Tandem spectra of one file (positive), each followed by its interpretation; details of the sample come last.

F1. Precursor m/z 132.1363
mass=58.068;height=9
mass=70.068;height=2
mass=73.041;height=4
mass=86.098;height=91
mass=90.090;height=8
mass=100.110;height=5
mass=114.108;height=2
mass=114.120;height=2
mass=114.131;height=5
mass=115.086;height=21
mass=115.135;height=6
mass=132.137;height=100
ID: Small ions: 90.090 C4H12NO+. tR 6.6 min.

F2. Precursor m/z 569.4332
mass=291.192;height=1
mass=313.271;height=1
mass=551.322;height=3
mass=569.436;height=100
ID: The ion is C35H62KO3+. This ion alone may not settle the call. tR 8.2 min.

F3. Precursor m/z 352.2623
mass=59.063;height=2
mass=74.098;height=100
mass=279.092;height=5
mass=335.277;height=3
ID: Small ions: 74.098 C4H12N+. Formula candidates: C24H34NO+ (59% of fragment height). Top candidate: [M+H]+ of C24H33NO. tR 7.0 min.

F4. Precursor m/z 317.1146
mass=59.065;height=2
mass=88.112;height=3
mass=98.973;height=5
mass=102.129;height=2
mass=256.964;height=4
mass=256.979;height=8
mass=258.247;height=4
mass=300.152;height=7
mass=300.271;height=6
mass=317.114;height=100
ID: Small ions: 102.129 C6H16N+, 88.112 C5H14N+. tR 8.0 min.

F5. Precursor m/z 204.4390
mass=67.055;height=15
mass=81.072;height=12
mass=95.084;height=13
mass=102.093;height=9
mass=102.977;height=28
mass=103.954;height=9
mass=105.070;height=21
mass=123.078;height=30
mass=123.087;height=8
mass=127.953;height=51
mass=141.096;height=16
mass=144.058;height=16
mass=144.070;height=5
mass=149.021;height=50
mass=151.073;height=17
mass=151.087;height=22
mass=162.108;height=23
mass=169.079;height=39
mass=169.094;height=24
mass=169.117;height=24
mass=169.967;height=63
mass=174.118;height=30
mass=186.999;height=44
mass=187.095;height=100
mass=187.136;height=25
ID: Not annotated. tR 8.0 min.

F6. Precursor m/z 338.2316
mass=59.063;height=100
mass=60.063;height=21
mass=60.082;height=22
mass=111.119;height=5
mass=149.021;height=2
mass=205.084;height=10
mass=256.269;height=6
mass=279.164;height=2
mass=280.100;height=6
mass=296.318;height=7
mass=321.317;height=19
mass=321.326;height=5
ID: Best ion formula, uncertain: C19H32NO4+. This spectrum alone may not be enough to confirm it. tR 8.0 min.

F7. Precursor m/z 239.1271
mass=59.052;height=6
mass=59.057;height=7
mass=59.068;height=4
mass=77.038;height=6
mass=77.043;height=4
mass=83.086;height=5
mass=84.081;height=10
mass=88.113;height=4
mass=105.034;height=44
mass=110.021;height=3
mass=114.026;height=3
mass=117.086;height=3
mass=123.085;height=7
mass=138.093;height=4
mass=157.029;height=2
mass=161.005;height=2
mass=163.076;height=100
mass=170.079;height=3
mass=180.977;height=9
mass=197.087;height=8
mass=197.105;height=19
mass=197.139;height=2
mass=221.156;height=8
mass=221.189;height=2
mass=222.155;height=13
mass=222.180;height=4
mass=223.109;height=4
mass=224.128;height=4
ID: Small ions: 84.081 C5H10N+, 83.086 C6H11+. tR 6.9 min.

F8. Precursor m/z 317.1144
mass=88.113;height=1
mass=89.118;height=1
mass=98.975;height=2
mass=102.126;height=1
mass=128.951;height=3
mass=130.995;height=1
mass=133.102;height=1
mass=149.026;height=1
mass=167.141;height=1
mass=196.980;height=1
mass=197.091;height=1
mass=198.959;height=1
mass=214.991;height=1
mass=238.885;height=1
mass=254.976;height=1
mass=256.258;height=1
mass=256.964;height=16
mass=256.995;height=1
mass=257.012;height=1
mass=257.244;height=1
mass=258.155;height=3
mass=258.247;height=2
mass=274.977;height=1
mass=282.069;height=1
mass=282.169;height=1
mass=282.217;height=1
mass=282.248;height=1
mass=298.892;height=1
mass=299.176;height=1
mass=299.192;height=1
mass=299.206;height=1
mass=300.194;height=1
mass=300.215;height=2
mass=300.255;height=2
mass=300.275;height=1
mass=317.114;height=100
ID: Small ions: 102.126 C6H16N+, 88.113 C5H14N+. tR 9.7 min.

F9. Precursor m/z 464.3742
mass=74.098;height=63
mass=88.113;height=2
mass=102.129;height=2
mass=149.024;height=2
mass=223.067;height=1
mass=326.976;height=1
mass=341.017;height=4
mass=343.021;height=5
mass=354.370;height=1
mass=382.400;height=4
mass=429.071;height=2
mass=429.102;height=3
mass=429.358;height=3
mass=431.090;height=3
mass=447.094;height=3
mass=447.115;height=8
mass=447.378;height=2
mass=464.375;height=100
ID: Best ion formula, uncertain: C28H50NO4+. Likely class: Steroids and steroid derivatives. (p = 0.76). tR 7.0 min.
Peaks:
- 464.375 = C28H50NO4+ precursor
- 74.098 = C4H12N+

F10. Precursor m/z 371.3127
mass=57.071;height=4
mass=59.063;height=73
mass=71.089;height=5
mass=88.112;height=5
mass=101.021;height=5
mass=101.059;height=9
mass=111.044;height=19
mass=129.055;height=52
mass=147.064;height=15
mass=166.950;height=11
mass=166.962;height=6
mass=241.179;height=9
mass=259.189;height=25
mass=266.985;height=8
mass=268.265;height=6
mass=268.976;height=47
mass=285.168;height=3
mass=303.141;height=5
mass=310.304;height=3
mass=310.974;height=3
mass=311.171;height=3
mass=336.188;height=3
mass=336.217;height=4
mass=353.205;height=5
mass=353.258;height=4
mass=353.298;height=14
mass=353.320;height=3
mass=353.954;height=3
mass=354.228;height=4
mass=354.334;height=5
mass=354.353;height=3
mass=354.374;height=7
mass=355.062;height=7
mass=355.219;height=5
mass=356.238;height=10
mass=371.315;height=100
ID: C22H43O4+; most likely C22H42O4 as [M+H]+. No structure assigned. tR 6.5 min.

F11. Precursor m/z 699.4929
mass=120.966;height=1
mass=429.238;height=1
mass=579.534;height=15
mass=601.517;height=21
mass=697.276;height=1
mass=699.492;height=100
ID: C37H73NaO8P+; most likely C37H73O8P as [M+Na]+. No structure assigned. Likely class: Glycerophospholipids. (p = 0.80). tR 6.8 min.
Peaks:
- 699.492 = C37H73NaO8P+ precursor
- 601.517 = C37H70NaO4+ (loss of H3PO4)
- 579.534 = C35H72NaO4+

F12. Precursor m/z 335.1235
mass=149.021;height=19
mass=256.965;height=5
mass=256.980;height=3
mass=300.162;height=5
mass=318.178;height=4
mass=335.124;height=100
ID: [M+Na]+ of C19H20O4; probably Benzyl butyl phthalate, CCCCOC(=O)c1ccccc1C(=O)OCc1ccccc1 or a near isomer. Likely class: Benzene and substituted derivatives. This ion alone may not settle the call. (p = 0.71). tR 6.7 min.
Peaks:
- 335.124 = C19H20NaO4+ precursor
- 149.021 = C6H6NaO3+

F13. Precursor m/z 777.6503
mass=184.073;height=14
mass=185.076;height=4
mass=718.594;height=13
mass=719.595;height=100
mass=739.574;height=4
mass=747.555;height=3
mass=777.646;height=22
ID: A weak lead: PC O-35:1, C43H86NO7P, [M+NH4]+. (p = 0.60). tR 6.2 min.
Peaks:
- 777.646 = C43H90N2O7P+ precursor
- 719.595 = C41H84O7P+ (loss of C2H6N2)
- 184.073 = C5H15NO4P+

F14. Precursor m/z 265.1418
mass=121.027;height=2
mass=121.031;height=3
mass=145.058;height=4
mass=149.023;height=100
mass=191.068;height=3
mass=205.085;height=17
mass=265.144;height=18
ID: C15H21O4+; most likely C15H20O4 as [M+H]+. No structure assigned. Likely class: Benzene and substituted derivatives. (p = 0.81). tR 7.5 min.
Peaks:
- 265.144 = C15H21O4+ precursor
- 205.085 = C12H13O3+ (loss of C3H8O)
- 149.023 = C8H5O3+
Structure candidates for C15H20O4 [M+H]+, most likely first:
- CCCCOC(=O)c1ccccc1C(=O)OCCC 0.44
- other 0.56

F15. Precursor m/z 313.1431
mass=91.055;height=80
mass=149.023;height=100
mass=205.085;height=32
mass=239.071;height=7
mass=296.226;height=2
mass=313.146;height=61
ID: [M+H]+ of C19H20O4; probably Benzyl butyl phthalate, CCCCOC(=O)c1ccccc1C(=O)OCc1ccccc1 or a near isomer. Likely class: Benzene and substituted derivatives. (p = 0.81). tR 6.4 min.
Peaks:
- 313.146 = C19H21O4+ precursor
- 239.071 = C15H11O3+ (loss of C4H10O)
- 205.085 = C12H13O3+
- 149.023 = C8H5O3+
- 91.055 = C7H7+
Structure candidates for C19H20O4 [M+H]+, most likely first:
- Benzyl butyl phthalate, CCCCOC(=O)c1ccccc1C(=O)OCc1ccccc1 0.45
- other 0.55

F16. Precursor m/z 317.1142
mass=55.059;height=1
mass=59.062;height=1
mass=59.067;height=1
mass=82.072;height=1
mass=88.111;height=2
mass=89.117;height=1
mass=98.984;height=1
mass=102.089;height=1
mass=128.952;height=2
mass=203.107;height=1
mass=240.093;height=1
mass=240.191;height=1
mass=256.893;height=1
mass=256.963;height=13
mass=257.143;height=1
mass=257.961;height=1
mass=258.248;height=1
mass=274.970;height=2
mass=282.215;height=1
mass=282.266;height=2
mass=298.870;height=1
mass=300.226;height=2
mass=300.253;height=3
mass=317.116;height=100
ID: Best ion formula, uncertain: C16H22KO4+. This ion alone may not settle the call. tR 6.7 min.

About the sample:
Species: Homo sapiens
Study design: Plasma from bariatric weight loss clinic patients with different glycemic status (normoglycemic, pre-diabetic, diabetic) and with or without neuropathy was profiled by untargeted metabolomics. The design allows comparing glycemic groups and neuropathy status.
Run type: standard
Material: lipid standards
Method: reversed-phase LC-MS positive mode QTOF
Dataset: Metabolomics Workbench ST000743 - GNPS - Metabolomics of bariatric weight loss
Accession: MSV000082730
